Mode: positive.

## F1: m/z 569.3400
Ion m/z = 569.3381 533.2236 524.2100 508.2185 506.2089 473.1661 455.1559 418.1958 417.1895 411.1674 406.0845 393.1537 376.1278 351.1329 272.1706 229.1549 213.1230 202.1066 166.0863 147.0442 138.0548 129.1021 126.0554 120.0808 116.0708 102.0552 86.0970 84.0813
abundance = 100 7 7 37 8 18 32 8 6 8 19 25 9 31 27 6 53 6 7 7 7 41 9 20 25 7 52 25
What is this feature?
Small ions: 126.0554 C6H8NO2+, 120.0808 C8H10N+, 116.0708 C5H10NO2+, 102.0552 C4H8NO2+, 86.0970 C5H12N+, 84.0813 C5H10N+. Possible markers: 120.0808 (phenylalanine immonium), 86.0970 (leucine or isoleucine immonium), 84.0813 (lysine or pipecolate immonium). It comes off at 7.0 min.

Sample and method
Organism: Theonella swinhoei
MS platform: Q Exactive
Preparation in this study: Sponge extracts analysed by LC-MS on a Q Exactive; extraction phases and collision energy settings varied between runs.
This injection: material: sponge tissue
Data set: Theonella swinhoei (white chemotype)
MassIVE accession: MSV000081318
